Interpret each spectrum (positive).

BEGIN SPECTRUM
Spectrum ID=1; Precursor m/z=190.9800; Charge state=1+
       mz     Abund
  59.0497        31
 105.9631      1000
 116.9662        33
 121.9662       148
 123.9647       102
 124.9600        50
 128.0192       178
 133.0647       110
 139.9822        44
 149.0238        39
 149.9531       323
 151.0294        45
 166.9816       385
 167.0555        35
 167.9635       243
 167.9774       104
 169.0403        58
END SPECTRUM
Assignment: Likely inorganic or metal-containing ion. Estimated probability 0.80. Eluted at 3.9 min.

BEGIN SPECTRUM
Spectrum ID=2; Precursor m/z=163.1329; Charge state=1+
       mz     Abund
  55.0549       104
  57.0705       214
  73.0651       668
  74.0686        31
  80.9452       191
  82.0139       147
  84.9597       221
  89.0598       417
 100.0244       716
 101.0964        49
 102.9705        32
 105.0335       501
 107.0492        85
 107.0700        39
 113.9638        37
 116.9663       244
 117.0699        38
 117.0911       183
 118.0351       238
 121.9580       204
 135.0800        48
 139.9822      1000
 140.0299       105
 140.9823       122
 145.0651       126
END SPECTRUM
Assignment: Ion formula C8H19O3+; adduct and structure open. Some main peaks are unassigned, so the spectrum may be mixed. Eluted at 4.0 min.

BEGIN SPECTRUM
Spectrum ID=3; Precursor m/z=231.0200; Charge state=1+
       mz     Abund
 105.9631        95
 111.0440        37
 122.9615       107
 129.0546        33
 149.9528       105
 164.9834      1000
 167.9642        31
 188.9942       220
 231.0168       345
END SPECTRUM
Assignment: Likely inorganic or metal-containing ion. Estimated probability 0.80. Eluted at 4.0 min.

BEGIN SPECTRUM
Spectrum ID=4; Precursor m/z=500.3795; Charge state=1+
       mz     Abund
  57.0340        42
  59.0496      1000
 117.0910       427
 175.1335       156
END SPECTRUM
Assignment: Likely PPG (8), CC(O)COC(C)COC(C)COC(C)COC(C)COC(C)COC(C)COC(C)CO (C24H50O9, [M+NH4]+). Likely class: Organooxygen compounds. Estimated probability 0.72. Eluted at 4.0 min.
Assigned peaks: m/z 57.0340 C3H5O+ | m/z 59.0496 C3H7O+ | m/z 117.0910 C6H13O2+ | m/z 175.1335 C9H19O3+
Chance of each structure for C24H50O9 [M+NH4]+: 0.72 PPG (8), CC(O)COC(C)COC(C)COC(C)COC(C)COC(C)COC(C)COC(C)CO | 0.06 CC(O)COC(C)COC(C)COC(C)COCC(C)OCC(C)OCC(C)OCC(C)O | 0.22 none of these

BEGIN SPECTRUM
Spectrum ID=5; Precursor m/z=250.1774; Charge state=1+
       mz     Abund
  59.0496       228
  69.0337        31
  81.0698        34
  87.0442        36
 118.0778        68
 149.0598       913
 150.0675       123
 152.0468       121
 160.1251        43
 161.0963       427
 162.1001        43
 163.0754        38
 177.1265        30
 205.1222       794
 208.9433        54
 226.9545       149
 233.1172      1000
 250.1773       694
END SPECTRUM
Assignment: Ion formula C13H25NNaO2+; adduct and structure open. Another ion of the same compound would help confirm this. Some main peaks are unassigned, so the spectrum may be mixed. Eluted at 4.0 min.

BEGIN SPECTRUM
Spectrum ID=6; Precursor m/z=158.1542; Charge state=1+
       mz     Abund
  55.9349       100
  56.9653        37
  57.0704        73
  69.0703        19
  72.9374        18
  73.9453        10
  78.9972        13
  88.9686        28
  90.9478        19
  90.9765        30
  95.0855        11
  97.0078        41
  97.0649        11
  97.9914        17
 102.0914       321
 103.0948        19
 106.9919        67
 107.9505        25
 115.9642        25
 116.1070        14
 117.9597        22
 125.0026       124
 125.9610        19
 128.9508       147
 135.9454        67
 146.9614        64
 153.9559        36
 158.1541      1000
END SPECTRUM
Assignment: Likely formula C9H19NO ([M+H]+, ion C9H20NO+). Eluted at 4.0 min.

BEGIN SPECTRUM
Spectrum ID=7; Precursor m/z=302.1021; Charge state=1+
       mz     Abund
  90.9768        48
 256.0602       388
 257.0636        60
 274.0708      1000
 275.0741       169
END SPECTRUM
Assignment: Best ion formula, uncertain: C16H16NO5+. Estimated probability 0.82. Eluted at 4.0 min.
Assigned peaks: m/z 256.0602 C14H10NO4+ (C2H6O lost) | m/z 274.0708 C14H12NO5+ (C2H4 lost)
Chance of each structure for C16H15NO5 [M+H]+: 0.07 CCOC(=O)c1cn2c(cc1=O)-c1cc(O)c(O)cc1CC2 | 0.07 CCOC(=O)c1cn2c3c(cc(OC)cc3c1=O)C(=O)CC2 | 0.86 none of these

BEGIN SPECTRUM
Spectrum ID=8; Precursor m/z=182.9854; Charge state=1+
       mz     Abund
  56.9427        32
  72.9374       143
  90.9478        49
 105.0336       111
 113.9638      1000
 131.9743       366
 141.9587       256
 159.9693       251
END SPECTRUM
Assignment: Likely inorganic or metal-containing ion. Estimated probability 0.80. Eluted at 4.0 min.

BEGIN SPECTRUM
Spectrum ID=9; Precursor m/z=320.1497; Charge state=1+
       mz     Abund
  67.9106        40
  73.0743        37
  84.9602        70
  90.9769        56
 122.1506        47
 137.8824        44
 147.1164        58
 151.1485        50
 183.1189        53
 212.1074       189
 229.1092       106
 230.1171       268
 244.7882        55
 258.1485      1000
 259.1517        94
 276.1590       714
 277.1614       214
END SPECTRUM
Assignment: Best ion formula, uncertain: C17H22NO5+. Estimated probability 0.76. Eluted at 4.0 min.
Assigned peaks: m/z 147.1164 C11H15+ (C6H7NO5 lost) | m/z 151.1485 C11H19+ (C6H3NO5 lost) | m/z 212.1074 C14H14NO+ (C3H8O4 lost) | m/z 229.1092 C14H15NO2+• | m/z 230.1171 C14H16NO2+ (C3H6O3 lost) | m/z 258.1485 C16H20NO2+ (CH2O3 lost) | m/z 276.1590 C16H22NO3+ (CO2 lost)

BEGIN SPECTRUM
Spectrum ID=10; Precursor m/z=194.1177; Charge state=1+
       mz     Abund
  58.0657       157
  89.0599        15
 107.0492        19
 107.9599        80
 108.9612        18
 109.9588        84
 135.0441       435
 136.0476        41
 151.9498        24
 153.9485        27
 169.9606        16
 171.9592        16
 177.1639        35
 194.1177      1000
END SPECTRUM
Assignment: Likely formula C11H15NO2 ([M+H]+, ion C11H16NO2+). Likely class: Benzene and substituted derivatives. Estimated probability 0.90. Eluted at 4.0 min.
Assigned peaks: m/z 58.0657 C3H8N+ (C8H8O2 lost) | m/z 107.0492 C7H7O+ (C4H9NO lost) | m/z 135.0441 C8H7O2+ (C3H9N lost) | m/z 194.1177 C11H16NO2+ precursor

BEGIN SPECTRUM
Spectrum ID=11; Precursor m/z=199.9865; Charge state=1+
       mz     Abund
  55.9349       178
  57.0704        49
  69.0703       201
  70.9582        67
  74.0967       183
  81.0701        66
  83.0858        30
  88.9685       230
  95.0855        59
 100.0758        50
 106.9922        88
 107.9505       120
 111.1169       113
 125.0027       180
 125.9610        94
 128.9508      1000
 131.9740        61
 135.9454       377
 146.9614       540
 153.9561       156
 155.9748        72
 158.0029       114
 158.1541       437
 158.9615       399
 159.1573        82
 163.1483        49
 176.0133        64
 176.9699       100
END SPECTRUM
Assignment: Probably not a sample metabolite as such: iron adduct ion, FeC5H8N2O3+. Estimated probability 0.93. Eluted at 4.1 min.

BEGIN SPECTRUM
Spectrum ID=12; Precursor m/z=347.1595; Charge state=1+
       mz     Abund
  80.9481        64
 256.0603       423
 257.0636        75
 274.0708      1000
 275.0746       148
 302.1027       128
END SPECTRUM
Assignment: Losses from the precursor: C2H7N to 302.1027. Tentative formulas, best first: C18H23N2O5+ (score 0.22, explains 47%). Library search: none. Eluted at 4.1 min.

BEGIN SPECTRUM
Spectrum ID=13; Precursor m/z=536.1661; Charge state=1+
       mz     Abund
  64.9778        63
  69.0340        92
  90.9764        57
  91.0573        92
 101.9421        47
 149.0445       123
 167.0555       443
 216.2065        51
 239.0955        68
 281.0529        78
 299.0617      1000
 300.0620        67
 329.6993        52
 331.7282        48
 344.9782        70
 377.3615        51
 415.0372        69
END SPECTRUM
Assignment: Likely siloxane background ion. Estimated probability 0.95. Eluted at 4.1 min.

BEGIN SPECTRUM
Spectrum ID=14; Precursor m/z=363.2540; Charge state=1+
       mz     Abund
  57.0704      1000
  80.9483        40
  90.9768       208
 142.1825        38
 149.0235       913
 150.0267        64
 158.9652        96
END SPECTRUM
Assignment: Tentatively Diheptyl phthalate, CCCCCCCOC(=O)c1ccccc1C(=O)OCCCCCCC or a related isomer (C22H34O4, [M+H]+). Likely class: Benzene and substituted derivatives. Estimated probability 0.64. Eluted at 4.1 min.
Assigned peaks: m/z 57.0704 C4H9+ | m/z 149.0235 C8H5O3+
Chance of each structure for C22H34O4 [M+H]+: 0.30 Diisoheptyl phthalate, CC(C)CCCCOC(=O)c1ccccc1C(=O)OCCCCC(C)C | 0.13 Diheptyl phthalate, CCCCCCCOC(=O)c1ccccc1C(=O)OCCCCCCC | 0.08 bis(4,4-dimethylpentyl) benzene-1,2-dicarboxylate, CC(C)(C)CCCOC(=O)c1ccccc1C(=O)OCCCC(C)(C)C | 0.05 bis(2-ethylpentyl) benzene-1,2-dicarboxylate, CCCC(CC)COC(=O)c1ccccc1C(=O)OCC(CC)CCC | 0.05 bis(4-methylhexyl) benzene-1,2-dicarboxylate, CCC(C)CCCOC(=O)c1ccccc1C(=O)OCCCC(C)CC | 0.39 none of these

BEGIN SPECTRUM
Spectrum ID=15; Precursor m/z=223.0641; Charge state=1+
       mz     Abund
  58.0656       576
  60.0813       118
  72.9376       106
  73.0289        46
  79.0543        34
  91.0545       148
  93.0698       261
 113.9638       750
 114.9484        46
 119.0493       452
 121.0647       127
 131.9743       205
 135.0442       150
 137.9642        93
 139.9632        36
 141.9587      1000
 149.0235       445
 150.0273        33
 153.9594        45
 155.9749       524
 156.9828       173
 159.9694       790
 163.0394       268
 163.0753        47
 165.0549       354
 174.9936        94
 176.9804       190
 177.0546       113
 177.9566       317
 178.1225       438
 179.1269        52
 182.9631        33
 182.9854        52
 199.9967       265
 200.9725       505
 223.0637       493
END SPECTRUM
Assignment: Likely inorganic or metal-containing ion. A better scan would help confirm this. Estimated probability 0.78. Eluted at 4.1 min.

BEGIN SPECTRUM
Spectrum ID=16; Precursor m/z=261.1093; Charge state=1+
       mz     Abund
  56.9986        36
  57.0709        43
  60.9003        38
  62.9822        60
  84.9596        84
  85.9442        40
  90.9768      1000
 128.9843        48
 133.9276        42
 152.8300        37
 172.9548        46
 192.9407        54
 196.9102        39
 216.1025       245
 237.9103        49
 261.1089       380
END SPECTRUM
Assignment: Best ion formula, uncertain: C13H18NaO4+. The call may need more than this one scan. Some main peaks are unassigned, so the spectrum may be mixed. Eluted at 4.1 min.

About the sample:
Mass spectrometer: Q Exactive
Study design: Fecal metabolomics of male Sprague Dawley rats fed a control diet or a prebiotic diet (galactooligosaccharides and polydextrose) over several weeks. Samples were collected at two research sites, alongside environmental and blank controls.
Run type: standard
Material: sulfa drug standard mix (sulfamethazine, sulfamethizole, sulfachloropyridazine, amitriptyline, coumarin 314)
Project: ONR RatStudy
Repository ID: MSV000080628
